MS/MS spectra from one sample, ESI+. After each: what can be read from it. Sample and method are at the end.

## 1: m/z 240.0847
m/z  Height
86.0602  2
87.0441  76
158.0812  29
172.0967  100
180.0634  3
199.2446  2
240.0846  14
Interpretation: Low-mass fragments fit 172.0967 C8H14NO3+, 158.0812 C7H12NO3+, 87.0441 C4H7O2+. Ranked ion formulas (unconfirmed): C9H15NNaO5+ (83% of fragment height). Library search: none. Observed at 207 s.

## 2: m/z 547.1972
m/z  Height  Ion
107.0495  6  C7H7O+
119.0492  14  C8H7O+
147.0441  100  C9H7O2+
167.0704  8  C9H11O3+
229.0862  5  C14H13O3+
231.1029  7
291.1029  6  C19H15O3+
351.1232  8  C21H19O5+
368.1248  6
383.1492  39  C22H23O6+
Interpretation: Likely formula C31H30O9 ([M+H]+, ion C31H31O9+). Observed at 263 s.

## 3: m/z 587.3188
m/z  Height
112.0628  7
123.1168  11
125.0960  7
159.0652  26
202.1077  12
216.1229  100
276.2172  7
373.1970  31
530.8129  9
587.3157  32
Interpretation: Low-mass fragments fit 159.0652 C7H11O4+, 125.0960 C8H13O+, 123.1168 C9H15+. Ranked ion formulas (unconfirmed): C28H47N2O11+ (93% of fragment height). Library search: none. Observed at 212 s.

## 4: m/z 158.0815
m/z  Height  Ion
86.0601  30  C4H8NO+ loss of C3H4O2
87.0441  90  C4H7O2+ loss of C3H5NO
97.0077  18
98.0967  2
102.0913  7  C5H12NO+ loss of C2O2
106.9921  17
112.0758  13  C6H10NO+ loss of CH2O2
116.0707  2
125.0025  33
158.0814  100  C7H12NO3+ precursor
Interpretation: Tentative composition C7H12NO3+. Observed at 233 s.

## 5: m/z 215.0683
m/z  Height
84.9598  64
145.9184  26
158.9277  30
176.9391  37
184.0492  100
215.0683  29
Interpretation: Tentative composition C11H12NaO3+. Observed at 258 s.

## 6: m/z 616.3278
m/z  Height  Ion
117.0910  27  C6H13O2+
170.1001  37  C9H16NS+
175.1313  6
272.1188  33  C18H14N3+
273.1265  6
277.2151  7
366.2485  6  C17H36NO7+
469.2732  100  C24H41N2O5S+
541.2958  8  C27H45N2O7S+ loss of C2H5NO2
572.4050  6
Interpretation: Tentative composition C29H50N3O9S+. This scan alone may not settle the call. Observed at 267 s.

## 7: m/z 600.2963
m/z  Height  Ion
168.0845  9  C9H14NS+
242.1210  13  C12H20NO2S+
270.1025  8  C18H12N3+
282.1521  22  C15H24NO2S+
344.1404  8
350.2154  15  C20H32NO2S+
368.2260  8  C20H34NO3S+
384.1716  18  C18H28N2O5S+•
453.2418  100  C23H37N2O5S+
525.2661  6
Interpretation: Tentative composition C28H46N3O9S+. This scan alone may not settle the call. Observed at 232 s.

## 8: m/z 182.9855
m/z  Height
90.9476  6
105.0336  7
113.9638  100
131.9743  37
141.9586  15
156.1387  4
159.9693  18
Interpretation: Likely inorganic or metal-containing ion. Observed at 228 s.

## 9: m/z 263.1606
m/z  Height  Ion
87.0439  12  C4H7O2+
158.0812  100  C7H12NO3+
167.9547  7
172.0965  12  C8H14NO3+ loss of C3H9NO2
Interpretation: Tentative composition C11H23N2O5+. Observed at 232 s.
Possible structures (probability): NCCOCCOCCNC(=O)CCCC(=O)O as [M+H]+: 0.06; 2-(butanoylamino)-5-ethoxy-5-oxopentanoic acid, CCCC(=O)NC(CCC(=O)OCC)C(=O)O as [M+NH4]+: 0.06; none of these: 0.88

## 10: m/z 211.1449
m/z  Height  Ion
80.9481  30
86.0965  59  C5H12N+
98.0602  18  C5H8NO+
106.9455  4
211.1441  100  C11H19N2O2+ precursor
Interpretation: [M+H]+ of C11H18N2O2; a weak lead is Cyclo(proline-leucine), CC(C)CC1NC(=O)C2CCCN2C1=O or something close to it. Observed at 233 s.
Possible structures for C11H18N2O2 [M+H]+ (probability): Cyclo(proline-leucine), CC(C)CC1NC(=O)C2CCCN2C1=O: 0.43; none of these: 0.57

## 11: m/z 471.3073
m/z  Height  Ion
81.0697  7  C6H9+
123.1167  18  C9H15+
160.0715  5
162.0752  6  C6H12NO4+
184.1696  5  C11H22NO+
202.1070  32  C9H16NO4+
324.2164  20  C18H30NO4+
331.1866  18  C15H27N2O6+
371.2177  51  C18H31N2O6+
471.3068  100  C24H43N2O7+ precursor
Interpretation: Tentative composition C24H43N2O7+. Observed at 221 s.

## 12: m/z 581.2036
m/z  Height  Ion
93.0335  11  C6H5O+
119.0492  10  C8H7O+
121.0650  19  C8H9O+
147.0441  100  C9H7O2+
149.0601  38  C9H9O2+
177.0546  34  C10H9O3+
181.0860  24  C10H13O3+
207.1026  7  C12H15O3+
209.0817  42  C11H13O4+
417.1556  11  C22H25O8+
Interpretation: Tentative composition C31H33O11+. Observed at 245 s.

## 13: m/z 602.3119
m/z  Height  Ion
81.0700  5  C6H9+
170.0998  27  C9H16NS+
209.1540  4  C13H21O2+
231.0426  5
272.1190  22  C18H14N3+
277.2167  10  C18H29O2+
335.2042  5  C20H31O2S+
352.2302  18  C20H34NO2S+
370.2408  5  C20H36NO3S+
455.2575  100  C23H39N2O5S+
Interpretation: Tentative composition C28H48N3O9S+. This scan alone may not settle the call. Observed at 241 s.

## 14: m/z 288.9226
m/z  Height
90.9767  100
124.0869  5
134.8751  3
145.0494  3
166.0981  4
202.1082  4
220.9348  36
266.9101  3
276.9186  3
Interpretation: Likely inorganic or metal-containing ion. Observed at 268 s.

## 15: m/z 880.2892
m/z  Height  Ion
109.0284  14  C6H5O2+
127.0391  8  C6H7O3+
145.0287  14  C9H5O2+
169.0496  16  C8H9O4+
177.0547  100  C10H9O3+
285.0752  3
303.0856  6  C16H15O6+
345.0982  8  C18H17O7+
Interpretation: [M+NH4]+ of C40H46O21; a weak lead is COc1cc(C=CC(=O)OCC2OC(COC(C)=O)(OC3OC(COC(C)=O)C(O)C(OC(C)=O)C3OC(C)=O)C(OC(=O)C=Cc3ccc(O)c(OC)c3)C2O)ccc1O or something close to it. Observed at 249 s.
Possible structures for C40H46O21 [M+NH4]+ (probability): COc1cc(C=CC(=O)OCC2OC(COC(C)=O)(OC3OC(COC(C)=O)C(OC(C)=O)C(O)C3OC(C)=O)C(OC(=O)C=Cc3ccc(O)c(OC)c3)C2O)ccc1O: 0.30; COc1cc(C=CC(=O)OCC2OC(COC(C)=O)(OC3OC(COC(C)=O)C(O)C(OC(C)=O)C3OC(C)=O)C(OC(=O)C=Cc3ccc(O)c(OC)c3)C2O)ccc1O: 0.19; COc1cc(C=CC(=O)OCC2OC(COC(C)=O)(OC3OC(COC(C)=O)C(OC(C)=O)C(OC(C)=O)C3O)C(OC(=O)C=Cc3ccc(O)c(OC)c3)C2O)ccc1O: 0.09; none of these: 0.42

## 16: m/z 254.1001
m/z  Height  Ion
86.0600  3
87.0441  57  C4H7O2+
101.0596  8  C5H9O2+
172.0969  100  C8H14NO3+ loss of C2H3NaO2
186.1125  19  C9H16NO3+ loss of CHNaO2
194.0787  2
254.0999  17  C10H17NNaO5+ precursor
Interpretation: Tentatively 2-[acetyl(2-acetyloxyethyl)amino]ethyl acetate, CC(=O)OCCN(CCOC(C)=O)C(C)=O (C10H17NO5, [M+Na]+). Observed at 224 s.
Possible structures for C10H17NO5 [M+Na]+ (probability): 2-[acetyl(2-acetyloxyethyl)amino]ethyl acetate, CC(=O)OCCN(CCOC(C)=O)C(C)=O: 0.65; none of these: 0.35

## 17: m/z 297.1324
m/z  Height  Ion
86.0237  4
133.0647  100  C9H9O+
165.9007  5
204.9333  7
232.9282  28
233.1852  4
250.9374  23
297.1308  46  C15H21O6+ precursor
Interpretation: Likely formula C15H20O6 ([M+H]+, ion C15H21O6+). Observed at 242 s.

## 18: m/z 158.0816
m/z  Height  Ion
86.0601  31  C4H8NO+ loss of C3H4O2
87.0441  92  C4H7O2+ loss of C3H5NO
97.0078  10
102.0915  23  C5H12NO+ loss of C2O2
106.9920  10
112.0756  16  C6H10NO+ loss of CH2O2
116.0709  3
125.0027  21
138.1115  2
158.0815  100  C7H12NO3+ precursor
Interpretation: Tentative composition C7H12NO3+. Observed at 262 s.

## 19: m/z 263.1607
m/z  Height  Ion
87.0440  10  C4H7O2+
93.1174  6
158.0814  100  C7H12NO3+
172.0972  27  C8H14NO3+ loss of C3H9NO2
247.0590  6
Interpretation: Tentative composition C11H23N2O5+. Observed at 209 s.
Possible structures (probability): NCCOCCOCCNC(=O)CCCC(=O)O as [M+H]+: 0.06; 2-(butanoylamino)-5-ethoxy-5-oxopentanoic acid, CCCC(=O)NC(CCC(=O)OCC)C(=O)O as [M+NH4]+: 0.06; none of these: 0.88

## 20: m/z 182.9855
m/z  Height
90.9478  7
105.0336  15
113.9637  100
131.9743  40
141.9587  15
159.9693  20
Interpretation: Likely inorganic or metal-containing ion. Observed at 263 s.

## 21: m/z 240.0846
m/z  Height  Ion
87.0442  66  C4H7O2+
158.0813  32  C7H12NO3+ loss of C2H3NaO2
172.0969  100  C8H14NO3+ loss of CHNaO2
180.0626  2
240.0842  17  C9H15NNaO5+ precursor
Interpretation: Likely formula C9H15NO5 ([M+Na]+, ion C9H15NNaO5+). This ion alone may not settle the call. Observed at 233 s.

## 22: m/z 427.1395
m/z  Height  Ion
88.8935  2
117.0333  4  C8H5O+
145.0285  48  C9H5O2+
177.0546  100  C10H9O3+
243.0387  2
379.0387  3
396.2919  3
422.2814  2
427.1383  17  C23H23O8+ precursor
Interpretation: Tentative composition C23H23O8+. Observed at 231 s.
Possible structures (probability): Diferuloyl glycerol, COc1cc(C=CC(=O)OCC(O)COC(=O)C=Cc2ccc(O)c(OC)c2)ccc1O as [M+H-H2O]+: 0.24; COc1cc(C=CC(=O)C(CC(=O)O)=C(O)C=Cc2ccc(O)c(OC)c2)ccc1O as [M+H]+: 0.05; 1,2-diferuloyl-glycerol, COc1cc(C=CC(=O)OCC(CO)OC(=O)C=Cc2ccc(O)c(OC)c2)ccc1O as [M+H-H2O]+: 0.04; none of these: 0.67

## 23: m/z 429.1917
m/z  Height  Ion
81.0338  11  C5H5O+
105.0701  2
119.0854  11  C9H11+
133.0648  100  C9H9O+
Interpretation: Tentative composition C24H29O7+. Observed at 261 s.

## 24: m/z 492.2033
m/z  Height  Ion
121.0647  34  C8H9O+
137.0599  47  C8H9O2+
201.0548  40  C12H9O3+
265.0861  23  C17H13O3+
293.0799  32  C18H13O4+
305.0803  58  C19H13O4+
307.0959  54  C19H15O4+
325.1069  100  C19H17O5+
337.1068  62  C20H17O5+
462.1916  34  C27H28NO6+ loss of CH2O
Interpretation: Tentatively COc1cc(C2Oc3c(OC)cc(C=CC(=O)NCCc4ccc(O)cc4)cc3C2CO)ccc1O (C28H29NO7, [M+H]+). Observed at 214 s.
Possible structures for C28H29NO7 [M+H]+ (probability): COc1cc(C2Oc3c(OC)cc(C=CC(=O)NCCc4ccc(O)cc4)cc3C2CO)ccc1O: 0.55; none of these: 0.45

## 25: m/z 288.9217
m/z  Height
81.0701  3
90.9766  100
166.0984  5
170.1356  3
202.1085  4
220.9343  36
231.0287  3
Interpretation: Likely inorganic or metal-containing ion. Observed at 229 s.

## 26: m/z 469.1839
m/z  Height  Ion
80.9304  3
95.9330  3
97.1146  3
117.8550  3
133.0648  42  C9H9O+
262.7279  4
319.1140  15
469.1841  100  C24H30NaO8+ precursor
Interpretation: Tentative composition C24H30NaO8+. Observed at 251 s.

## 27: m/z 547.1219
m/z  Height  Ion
147.0441  10  C9H7O2+
187.0354  11
201.0523  24  C10H10NaO3+
218.0551  6
351.9211  6
352.0558  64  C17H13NaO7+•
514.5914  7
547.1222  100  C27H24NaO11+ precursor
Interpretation: Likely formula C27H24O11 ([M+Na]+, ion C27H24NaO11+). This scan alone may not settle the call. Observed at 237 s.

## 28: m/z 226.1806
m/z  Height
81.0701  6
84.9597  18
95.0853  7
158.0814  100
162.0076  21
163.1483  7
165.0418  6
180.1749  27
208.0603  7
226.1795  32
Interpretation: Ion formula C13H24NO2+; adduct and structure open. This scan alone may not settle the call. Some main peaks are unassigned, so the spectrum may be mixed. Observed at 224 s.

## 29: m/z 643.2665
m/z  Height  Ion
121.0648  73  C8H9O+
133.0284  53  C8H5O2+
145.0283  20  C9H5O2+
164.0703  19  C9H10NO2+
165.0551  17  C9H9O3+
175.0391  31  C10H7O3+
177.0546  100  C10H9O3+
201.0547  74  C12H9O3+
325.1066  65  C19H17O5+
462.1914  98  C27H28NO6+
Interpretation: Tentatively Cannabisin E, COc1cc(C(O)C(Oc2ccc(C=CC(=O)NCCc3ccc(O)cc3)cc2OC)C(=O)NCCc2ccc(O)cc2)ccc1O (C36H38N2O9, [M+H]+). Observed at 210 s.
Possible structures for C36H38N2O9 [M+H]+ (probability): Cannabisin E, COc1cc(C(O)C(Oc2ccc(C=CC(=O)NCCc3ccc(O)cc3)cc2OC)C(=O)NCCc2ccc(O)cc2)ccc1O: 0.60; COc1cc(C=CC(=O)NCCc2ccc(O)cc2)cc(OC(C(=O)NCCc2ccc(O)cc2)C(O)c2ccc(O)c(OC)c2)c1: 0.11; none of these: 0.29

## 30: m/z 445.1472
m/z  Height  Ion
117.0334  5  C8H5O+
119.0855  15  C9H11+
145.0284  33  C9H5O2+
177.0546  100  C10H9O3+
251.0904  9
Interpretation: Tentatively Diferuloyl glycerol, COc1cc(C=CC(=O)OCC(O)COC(=O)C=Cc2ccc(O)c(OC)c2)ccc1O (C23H24O9, [M+H]+). Observed at 232 s.
Possible structures for C23H24O9 [M+H]+ (probability): Diferuloyl glycerol, COc1cc(C=CC(=O)OCC(O)COC(=O)C=Cc2ccc(O)c(OC)c2)ccc1O: 0.60; 1,2-diferuloyl-glycerol, COc1cc(C=CC(=O)OCC(CO)OC(=O)C=Cc2ccc(O)c(OC)c2)ccc1O: 0.26; none of these: 0.14

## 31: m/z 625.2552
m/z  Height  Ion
121.0648  22  C8H9O+
201.0549  22  C12H9O3+
265.0862  20  C17H13O3+
292.0724  11  C18H12O4+•
293.0800  32  C18H13O4+
307.0959  72  C19H15O4+
323.0890  12
325.1068  100  C19H17O5+
351.0866  65  C20H15O6+
462.1923  21  C27H28NO6+
Interpretation: Tentatively Grossamide or its isomer, COc1cc(C2Oc3c(OC)cc(C=CC(=O)NCCc4ccc(O)cc4)cc3C2C(=O)NCCc2ccc(O)cc2)ccc1O (C36H36N2O8, [M+H]+). Observed at 237 s.
Possible structures for C36H36N2O8 [M+H]+ (probability): Grossamide or its isomer, COc1cc(C2Oc3c(OC)cc(C=CC(=O)NCCc4ccc(O)cc4)cc3C2C(=O)NCCc2ccc(O)cc2)ccc1O: 0.50; COc1cc(C=C(Oc2ccc(C=CC(=O)NCCc3ccc(O)cc3)cc2OC)C(=O)NCCc2ccc(O)cc2)ccc1O: 0.03; none of these: 0.47

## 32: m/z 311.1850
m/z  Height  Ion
111.0441  3
153.0548  10  C8H9O3+
181.0495  7  C9H9O4+
191.1062  3
209.1173  100  C12H17O3+
237.0881  3
237.1122  98  C13H17O4+ loss of C4H10O
255.1231  13  C13H19O5+ loss of C4H8
293.1741  7  C17H25O4+ loss of H2O
311.1842  7  C17H27O5+ precursor
Interpretation: Likely formula C17H26O5 ([M+H]+, ion C17H27O5+). Observed at 273 s.

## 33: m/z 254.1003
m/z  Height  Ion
86.0600  3
87.0442  62  C4H7O2+
101.0597  12  C5H9O2+
172.0970  100  C8H14NO3+ loss of C2H3NaO2
186.1130  17  C9H16NO3+ loss of CHNaO2
194.0791  5  C8H13NNaO3+ loss of C2H4O2
254.0999  17  C10H17NNaO5+ precursor
Interpretation: Tentatively 2-[acetyl(2-acetyloxyethyl)amino]ethyl acetate, CC(=O)OCCN(CCOC(C)=O)C(C)=O (C10H17NO5, [M+Na]+). Class: Carboxylic acids and derivatives. Observed at 258 s.
Possible structures for C10H17NO5 [M+Na]+ (probability): 2-[acetyl(2-acetyloxyethyl)amino]ethyl acetate, CC(=O)OCCN(CCOC(C)=O)C(C)=O: 0.65; none of these: 0.35

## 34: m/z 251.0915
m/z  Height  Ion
86.0326  2
117.1557  2
145.0283  39  C9H5O2+
174.8201  3
177.0547  100  C10H9O3+ loss of C3H6O2
251.0912  76  C13H15O5+ precursor
Interpretation: Ion formula C13H15O5+; adduct and structure open. Observed at 231 s.
Possible structures for C13H16O6 [M+H-H2O]+ (probability): 1-feruloyl-glycerol, COc1cc(C=CC(=O)OCC(O)CO)ccc1O: 0.30; COc1cc(C=CC(=O)OCCC(O)O)ccc1O (in silico): 0.03; none of these: 0.67

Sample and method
Species: Zea mays, Bacillus subtilis
MS platform: Q-Exactive
Preparation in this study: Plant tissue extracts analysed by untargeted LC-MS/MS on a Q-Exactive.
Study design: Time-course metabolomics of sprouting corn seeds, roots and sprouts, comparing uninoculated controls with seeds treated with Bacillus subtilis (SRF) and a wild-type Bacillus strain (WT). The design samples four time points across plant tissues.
Sample metadata: time: time point T4; material: root
Data set: Corn Time Laps II
Tags: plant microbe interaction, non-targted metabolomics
